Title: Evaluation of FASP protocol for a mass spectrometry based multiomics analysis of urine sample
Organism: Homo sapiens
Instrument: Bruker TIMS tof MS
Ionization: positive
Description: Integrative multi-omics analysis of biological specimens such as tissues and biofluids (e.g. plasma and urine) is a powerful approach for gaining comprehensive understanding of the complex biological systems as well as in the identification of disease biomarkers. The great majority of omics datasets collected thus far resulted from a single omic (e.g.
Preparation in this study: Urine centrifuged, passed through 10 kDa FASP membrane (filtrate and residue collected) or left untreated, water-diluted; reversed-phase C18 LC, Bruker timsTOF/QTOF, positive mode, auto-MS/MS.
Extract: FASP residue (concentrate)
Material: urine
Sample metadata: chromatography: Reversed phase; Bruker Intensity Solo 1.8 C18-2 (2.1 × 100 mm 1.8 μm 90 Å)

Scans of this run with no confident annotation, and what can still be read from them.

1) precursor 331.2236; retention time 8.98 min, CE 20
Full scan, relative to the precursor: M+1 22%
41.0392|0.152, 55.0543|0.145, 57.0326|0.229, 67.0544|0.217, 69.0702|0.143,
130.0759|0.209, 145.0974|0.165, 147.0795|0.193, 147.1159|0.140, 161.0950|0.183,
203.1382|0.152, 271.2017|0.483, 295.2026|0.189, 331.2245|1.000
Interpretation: Tentative composition C21H31O3+.

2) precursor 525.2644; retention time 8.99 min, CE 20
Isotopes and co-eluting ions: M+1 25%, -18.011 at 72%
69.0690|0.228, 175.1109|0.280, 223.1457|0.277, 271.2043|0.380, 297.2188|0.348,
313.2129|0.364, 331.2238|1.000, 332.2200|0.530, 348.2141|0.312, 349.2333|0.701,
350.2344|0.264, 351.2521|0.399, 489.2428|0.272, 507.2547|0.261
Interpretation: Tentative composition C27H41O10+.

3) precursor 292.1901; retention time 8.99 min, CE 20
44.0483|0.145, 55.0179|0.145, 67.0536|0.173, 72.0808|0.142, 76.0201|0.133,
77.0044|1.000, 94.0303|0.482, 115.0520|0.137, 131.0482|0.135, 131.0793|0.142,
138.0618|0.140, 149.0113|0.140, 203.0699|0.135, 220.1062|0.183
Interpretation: Fragments with one fitting formula: 72.0808 C4H10N+, 67.0536 C5H7+, 55.0179 C3H3O+. Formula: undetermined. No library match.

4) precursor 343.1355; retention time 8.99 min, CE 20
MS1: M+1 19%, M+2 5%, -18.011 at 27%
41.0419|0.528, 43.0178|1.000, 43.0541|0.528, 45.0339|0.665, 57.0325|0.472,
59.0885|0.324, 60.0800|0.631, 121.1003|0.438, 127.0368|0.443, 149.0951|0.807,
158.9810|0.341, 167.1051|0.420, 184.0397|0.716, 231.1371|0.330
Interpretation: Precursor loses C6H8O6 to 167.1051. Fragments with one fitting formula: 149.0951 C10H13O+, 121.1003 C9H13+, 60.0800 C3H10N+, 43.0541 C3H7+, 43.0178 C2H3O+. Formula: undetermined. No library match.

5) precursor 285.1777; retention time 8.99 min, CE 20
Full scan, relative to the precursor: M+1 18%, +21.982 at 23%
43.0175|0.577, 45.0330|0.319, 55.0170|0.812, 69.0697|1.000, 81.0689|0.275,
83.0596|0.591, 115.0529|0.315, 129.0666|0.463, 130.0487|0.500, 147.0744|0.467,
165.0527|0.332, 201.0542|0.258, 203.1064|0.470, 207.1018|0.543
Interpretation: Tentative composition C14H25N2O4+. The call may need more than this one scan.
Annotated peaks: 43.0175 C2H3O+ | 45.0330 C2H5O+ | 55.0170 C3H3O+ | 69.0697 C5H9+ | 81.0689 C6H9+ | 83.0596 C4H7N2+ | 115.0529 C9H7+ (C5H18N2O4 lost) | 130.0487 C5H8NO3+ (C9H17NO lost) | 147.0744 C5H11N2O3+ (C9H14O lost)

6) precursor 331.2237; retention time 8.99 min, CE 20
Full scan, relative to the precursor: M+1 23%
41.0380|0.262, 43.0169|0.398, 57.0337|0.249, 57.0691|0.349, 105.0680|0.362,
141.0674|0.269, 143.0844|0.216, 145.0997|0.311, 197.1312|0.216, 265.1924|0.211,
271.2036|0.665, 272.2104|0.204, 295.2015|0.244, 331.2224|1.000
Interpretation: Precursor loses C2H4O2 to 271.2036. Fragments with one fitting formula: 145.0997 C11H13+, 57.0691 C4H9+, 41.0380 C3H5+. Formula: undetermined. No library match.

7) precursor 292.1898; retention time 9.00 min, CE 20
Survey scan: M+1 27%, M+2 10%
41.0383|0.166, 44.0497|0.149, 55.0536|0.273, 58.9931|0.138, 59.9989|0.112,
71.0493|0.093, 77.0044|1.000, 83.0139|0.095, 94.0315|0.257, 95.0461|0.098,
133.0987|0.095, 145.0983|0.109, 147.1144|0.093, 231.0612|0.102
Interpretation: Fragments with one fitting formula: 55.0536 C4H7+, 41.0383 C3H5+. Formula: undetermined. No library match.

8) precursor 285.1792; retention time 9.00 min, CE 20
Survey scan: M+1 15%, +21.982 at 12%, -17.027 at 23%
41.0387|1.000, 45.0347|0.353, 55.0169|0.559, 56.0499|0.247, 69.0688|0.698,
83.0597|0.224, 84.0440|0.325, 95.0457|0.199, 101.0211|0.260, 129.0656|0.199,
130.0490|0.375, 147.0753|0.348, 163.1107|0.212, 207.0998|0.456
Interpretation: Fragments with one fitting formula: 163.1107 C11H15O+, 147.0753 C5H11N2O3+, 130.0490 C5H8NO3+, 84.0440 C4H6NO+, 83.0597 C4H7N2+, 55.0169 C3H3O+, 41.0387 C3H5+. Possible markers: 84.0440 (glutamate or glutamine fragment). Formula: undetermined. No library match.

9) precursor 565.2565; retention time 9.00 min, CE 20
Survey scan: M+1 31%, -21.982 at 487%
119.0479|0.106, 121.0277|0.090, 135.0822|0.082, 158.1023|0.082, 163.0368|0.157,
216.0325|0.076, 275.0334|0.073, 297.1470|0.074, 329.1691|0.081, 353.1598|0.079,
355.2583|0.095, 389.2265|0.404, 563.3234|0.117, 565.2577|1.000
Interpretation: Tentative composition C27H42NaO11+. This scan alone may not settle the call.
Annotated peaks: 119.0479 C8H7O+ | 121.0277 C7H5O2+ | 163.0368 C9H7O3+ | 297.1470 C19H21O3+ | 329.1691 C18H26NaO4+ | 355.2583 C22H36NaO2+ | 389.2265 C21H34NaO5+ (C6H8O6 lost) | 565.2577 C27H42NaO11+ precursor

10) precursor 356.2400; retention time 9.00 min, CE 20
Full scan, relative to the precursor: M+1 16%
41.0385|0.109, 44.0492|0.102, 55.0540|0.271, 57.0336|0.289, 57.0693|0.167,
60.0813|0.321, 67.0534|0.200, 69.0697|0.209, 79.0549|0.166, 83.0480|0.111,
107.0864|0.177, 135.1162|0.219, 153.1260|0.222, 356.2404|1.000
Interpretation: Likely formula C19H33NO5 ([M+H]+, ion C19H34NO5+). This scan alone may not settle the call.
Annotated peaks: 41.0385 C3H5+ | 44.0492 C2H6N+ | 55.0540 C4H7+ | 57.0336 C3H5O+ | 57.0693 C4H9+ | 60.0813 C3H10N+ | 67.0534 C5H7+ | 69.0697 C5H9+ | 83.0480 C5H7O+ | 135.1162 C10H15+ | 153.1260 C10H17O+ | 356.2404 C19H34NO5+ precursor

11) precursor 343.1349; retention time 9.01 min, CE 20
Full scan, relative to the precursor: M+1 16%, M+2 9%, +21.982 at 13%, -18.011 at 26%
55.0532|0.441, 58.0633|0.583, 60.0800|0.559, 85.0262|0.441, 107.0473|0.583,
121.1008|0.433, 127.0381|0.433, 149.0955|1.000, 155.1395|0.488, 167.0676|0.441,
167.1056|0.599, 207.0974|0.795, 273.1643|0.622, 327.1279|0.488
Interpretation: Tentative composition C16H23O8+. This scan alone may not settle the call. Some main peaks are unassigned, so the spectrum may be mixed.

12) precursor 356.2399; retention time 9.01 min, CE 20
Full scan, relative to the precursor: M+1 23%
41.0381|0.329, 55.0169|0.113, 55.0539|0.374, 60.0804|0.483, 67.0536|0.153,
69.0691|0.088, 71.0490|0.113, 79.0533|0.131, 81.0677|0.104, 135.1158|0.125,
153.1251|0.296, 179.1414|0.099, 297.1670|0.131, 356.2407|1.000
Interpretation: Likely formula C19H33NO5 ([M+H]+, ion C19H34NO5+).
Annotated peaks: 41.0381 C3H5+ | 55.0169 C3H3O+ | 55.0539 C4H7+ | 60.0804 C3H10N+ | 67.0536 C5H7+ | 69.0691 C5H9+ | 71.0490 C4H7O+ | 79.0533 C6H7+ | 135.1158 C10H15+ | 179.1414 C12H19O+ (C7H15NO4 lost) | 297.1670 C16H25O5+ (C3H9N lost) | 356.2407 C19H34NO5+ precursor

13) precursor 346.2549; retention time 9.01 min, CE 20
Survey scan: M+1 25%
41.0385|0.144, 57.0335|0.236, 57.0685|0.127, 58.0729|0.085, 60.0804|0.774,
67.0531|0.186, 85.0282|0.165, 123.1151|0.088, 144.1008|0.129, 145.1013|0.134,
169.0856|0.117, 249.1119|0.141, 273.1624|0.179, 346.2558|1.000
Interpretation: Tentative composition C18H36NO5+. This scan alone may not settle the call.
Annotated peaks: 41.0385 C3H5+ | 57.0335 C3H5O+ | 57.0685 C4H9+ | 60.0804 C3H10N+ | 67.0531 C5H7+ | 85.0282 C4H5O2+ | 123.1151 C9H15+ | 144.1008 C7H14NO2+ | 169.0856 C9H13O3+ (C9H23NO2 lost) | 346.2558 C18H36NO5+ precursor

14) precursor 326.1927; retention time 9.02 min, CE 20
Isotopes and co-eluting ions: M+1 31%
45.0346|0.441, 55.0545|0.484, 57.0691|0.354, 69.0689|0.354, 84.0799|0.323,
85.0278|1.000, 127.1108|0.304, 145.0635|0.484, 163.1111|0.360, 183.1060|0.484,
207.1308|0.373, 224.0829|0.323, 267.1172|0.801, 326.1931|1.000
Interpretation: Tentative composition C17H28NO5+.

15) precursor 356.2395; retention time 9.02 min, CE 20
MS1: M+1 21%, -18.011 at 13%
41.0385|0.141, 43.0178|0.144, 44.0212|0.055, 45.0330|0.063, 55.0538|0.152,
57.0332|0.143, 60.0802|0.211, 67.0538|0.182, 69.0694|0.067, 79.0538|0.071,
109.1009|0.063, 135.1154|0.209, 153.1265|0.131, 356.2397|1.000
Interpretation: Tentative composition C19H34NO5+.
Annotated peaks: 41.0385 C3H5+ | 43.0178 C2H3O+ | 45.0330 C2H5O+ | 55.0538 C4H7+ | 57.0332 C3H5O+ | 60.0802 C3H10N+ | 67.0538 C5H7+ | 69.0694 C5H9+ | 79.0538 C6H7+ | 109.1009 C8H13+ | 135.1154 C10H15+ | 153.1265 C10H17O+ | 356.2397 C19H34NO5+ precursor

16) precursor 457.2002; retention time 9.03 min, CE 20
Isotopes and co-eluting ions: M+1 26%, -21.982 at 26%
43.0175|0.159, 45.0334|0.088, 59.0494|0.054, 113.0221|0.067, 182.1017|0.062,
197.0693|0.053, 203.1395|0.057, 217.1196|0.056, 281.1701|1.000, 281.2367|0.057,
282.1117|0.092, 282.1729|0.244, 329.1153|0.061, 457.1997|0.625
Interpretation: Precursor loses C6H8O6 to 281.1701. Fragments with one fitting formula: 113.0221 C5H5O3+, 45.0334 C2H5O+, 43.0175 C2H3O+. Formula: undetermined. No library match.

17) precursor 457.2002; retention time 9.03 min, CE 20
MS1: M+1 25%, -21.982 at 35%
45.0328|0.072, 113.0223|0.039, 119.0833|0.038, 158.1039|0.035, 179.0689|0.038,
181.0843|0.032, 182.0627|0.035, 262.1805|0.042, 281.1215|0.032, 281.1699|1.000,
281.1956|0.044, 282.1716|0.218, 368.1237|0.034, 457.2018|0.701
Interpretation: Tentative composition C20H34NaO10+.
Annotated peaks: 45.0328 C2H5O+ | 281.1699 C14H26NaO4+ (C6H8O6 lost) | 457.2018 C20H34NaO10+ precursor

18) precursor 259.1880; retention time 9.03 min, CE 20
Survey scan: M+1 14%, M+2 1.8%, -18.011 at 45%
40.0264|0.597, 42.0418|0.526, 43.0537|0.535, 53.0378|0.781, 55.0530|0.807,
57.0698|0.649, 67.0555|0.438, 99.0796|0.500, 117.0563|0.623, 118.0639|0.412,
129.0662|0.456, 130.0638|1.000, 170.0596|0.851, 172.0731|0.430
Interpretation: Ion formula C14H27O4+; adduct and structure open. This ion alone may not settle the call. Some main peaks are unassigned, so the spectrum may be mixed.

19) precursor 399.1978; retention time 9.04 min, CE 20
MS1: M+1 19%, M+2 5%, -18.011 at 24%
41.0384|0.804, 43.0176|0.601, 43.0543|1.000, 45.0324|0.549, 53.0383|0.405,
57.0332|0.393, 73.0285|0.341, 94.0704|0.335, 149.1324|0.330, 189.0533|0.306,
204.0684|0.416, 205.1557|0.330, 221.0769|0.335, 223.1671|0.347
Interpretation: Precursor loses C6H8O6 to 223.1671. Fragments with one fitting formula: 57.0332 C3H5O+, 53.0383 C4H5+, 43.0543 C3H7+, 43.0176 C2H3O+, 41.0384 C3H5+. Formula: undetermined. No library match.

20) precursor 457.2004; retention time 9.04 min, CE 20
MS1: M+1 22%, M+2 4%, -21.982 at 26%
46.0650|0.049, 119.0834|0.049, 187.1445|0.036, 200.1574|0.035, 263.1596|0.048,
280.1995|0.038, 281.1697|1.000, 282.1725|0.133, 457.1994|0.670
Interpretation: Tentative composition C20H34NaO10+.
Annotated peaks: 263.1596 C14H24NaO3+ (C6H10O7 lost) | 281.1697 C14H26NaO4+ (C6H8O6 lost) | 457.1994 C20H34NaO10+ precursor

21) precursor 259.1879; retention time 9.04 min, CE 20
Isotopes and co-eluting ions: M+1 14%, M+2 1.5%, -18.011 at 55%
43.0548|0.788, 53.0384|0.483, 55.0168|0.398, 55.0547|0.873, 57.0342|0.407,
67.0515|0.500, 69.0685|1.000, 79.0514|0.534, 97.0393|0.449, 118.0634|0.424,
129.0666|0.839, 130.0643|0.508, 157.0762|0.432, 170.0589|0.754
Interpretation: Fragments with one fitting formula: 53.0384 C4H5+. Formula: undetermined. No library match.

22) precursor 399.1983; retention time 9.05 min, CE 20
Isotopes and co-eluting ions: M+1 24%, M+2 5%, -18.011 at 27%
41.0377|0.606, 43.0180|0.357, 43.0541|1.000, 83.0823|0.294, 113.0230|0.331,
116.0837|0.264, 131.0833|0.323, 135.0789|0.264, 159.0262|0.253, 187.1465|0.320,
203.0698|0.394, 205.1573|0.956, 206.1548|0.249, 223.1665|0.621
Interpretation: Fragments with one fitting formula: 113.0230 C5H5O3+, 43.0541 C3H7+, 43.0180 C2H3O+. Formula: undetermined. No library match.

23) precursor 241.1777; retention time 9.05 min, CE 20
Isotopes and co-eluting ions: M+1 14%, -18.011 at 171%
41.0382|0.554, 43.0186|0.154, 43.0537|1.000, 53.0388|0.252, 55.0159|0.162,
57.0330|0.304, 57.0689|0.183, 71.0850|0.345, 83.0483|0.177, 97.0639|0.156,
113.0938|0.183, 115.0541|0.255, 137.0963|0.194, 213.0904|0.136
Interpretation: Tentative composition C14H25O3+.
Annotated peaks: 41.0382 C3H5+ | 43.0537 C3H7+ (C11H18O3 lost) | 53.0388 C4H5+ (C10H20O3 lost) | 57.0330 C3H5O+ (C11H20O2 lost) | 57.0689 C4H9+ (C10H16O3 lost) | 71.0850 C5H11+ (C9H14O3 lost) | 83.0483 C5H7O+ (C9H18O2 lost) | 97.0639 C6H9O+ (C8H16O2 lost) | 115.0541 C9H7+ (C5H18O3 lost)

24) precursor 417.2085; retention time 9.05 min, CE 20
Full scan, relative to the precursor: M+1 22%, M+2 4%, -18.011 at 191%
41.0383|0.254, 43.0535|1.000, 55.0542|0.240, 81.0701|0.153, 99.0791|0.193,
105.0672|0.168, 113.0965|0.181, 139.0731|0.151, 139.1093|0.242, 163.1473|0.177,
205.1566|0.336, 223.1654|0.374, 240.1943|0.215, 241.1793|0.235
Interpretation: Tentative composition C20H33O9+.

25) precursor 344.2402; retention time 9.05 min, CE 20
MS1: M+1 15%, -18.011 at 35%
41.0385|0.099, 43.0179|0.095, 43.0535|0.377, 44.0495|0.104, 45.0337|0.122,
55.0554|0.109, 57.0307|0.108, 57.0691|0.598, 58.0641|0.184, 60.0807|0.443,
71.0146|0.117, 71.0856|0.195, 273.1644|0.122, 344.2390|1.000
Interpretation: Tentative composition C18H34NO5+.
Annotated peaks: 41.0385 C3H5+ | 43.0179 C2H3O+ | 43.0535 C3H7+ | 44.0495 C2H6N+ | 45.0337 C2H5O+ | 57.0691 C4H9+ | 58.0641 C3H8N+ | 60.0807 C3H10N+ | 71.0856 C5H11+ | 344.2390 C18H34NO5+ precursor

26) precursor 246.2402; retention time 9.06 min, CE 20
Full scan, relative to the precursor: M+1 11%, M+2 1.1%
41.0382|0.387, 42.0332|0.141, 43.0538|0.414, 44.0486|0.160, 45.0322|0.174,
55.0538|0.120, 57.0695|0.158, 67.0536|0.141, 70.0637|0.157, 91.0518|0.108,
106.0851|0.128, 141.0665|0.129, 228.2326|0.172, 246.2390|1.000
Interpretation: Fragments with one fitting formula: 106.0851 C4H12NO2+, 43.0538 C3H7+, 42.0332 C2H4N+, 41.0382 C3H5+. Formula: undetermined. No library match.

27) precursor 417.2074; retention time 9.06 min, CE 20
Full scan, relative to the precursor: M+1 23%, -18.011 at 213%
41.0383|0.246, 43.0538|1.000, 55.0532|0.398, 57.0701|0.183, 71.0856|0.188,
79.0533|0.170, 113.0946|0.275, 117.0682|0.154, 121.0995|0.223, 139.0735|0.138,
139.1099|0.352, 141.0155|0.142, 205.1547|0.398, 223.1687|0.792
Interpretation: Tentative composition C20H33O9+. This scan alone may not settle the call.
Annotated peaks: 41.0383 C3H5+ | 43.0538 C3H7+ | 55.0532 C4H7+ | 57.0701 C4H9+ | 71.0856 C5H11+ | 79.0533 C6H7+ | 113.0946 C7H13O+ | 117.0682 C9H9+ | 121.0995 C9H13+ | 139.0735 C8H11O2+ | 139.1099 C9H15O+

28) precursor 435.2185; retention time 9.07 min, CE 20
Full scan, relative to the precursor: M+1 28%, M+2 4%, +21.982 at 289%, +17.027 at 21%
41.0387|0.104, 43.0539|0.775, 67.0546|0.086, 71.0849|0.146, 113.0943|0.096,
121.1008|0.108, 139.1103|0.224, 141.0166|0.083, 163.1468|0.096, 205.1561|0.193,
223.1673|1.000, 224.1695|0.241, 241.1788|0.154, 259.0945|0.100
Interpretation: Tentative composition C20H35O10+.
Annotated peaks: 41.0387 C3H5+ | 43.0539 C3H7+ | 67.0546 C5H7+ | 71.0849 C5H11+ | 113.0943 C7H13O+ | 121.1008 C9H13+ | 139.1103 C9H15O+ | 141.0166 C6H5O4+ | 163.1468 C12H19+ | 223.1673 C14H23O2+ | 241.1788 C14H25O3+ (C6H10O7 lost)

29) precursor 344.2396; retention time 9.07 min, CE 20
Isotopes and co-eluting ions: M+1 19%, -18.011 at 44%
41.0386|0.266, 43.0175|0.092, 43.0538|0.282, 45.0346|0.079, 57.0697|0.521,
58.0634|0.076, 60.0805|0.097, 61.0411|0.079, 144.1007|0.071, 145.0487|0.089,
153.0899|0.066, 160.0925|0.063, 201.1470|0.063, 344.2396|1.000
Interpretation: Tentative composition C18H34NO5+.
Annotated peaks: 41.0386 C3H5+ | 43.0175 C2H3O+ | 43.0538 C3H7+ | 57.0697 C4H9+ | 60.0805 C3H10N+ | 144.1007 C7H14NO2+ | 145.0487 C6H9O4+ (C12H25NO lost) | 153.0899 C9H13O2+ (C9H21NO3 lost) | 201.1470 C11H21O3+ (C7H13NO2 lost) | 344.2396 C18H34NO5+ precursor
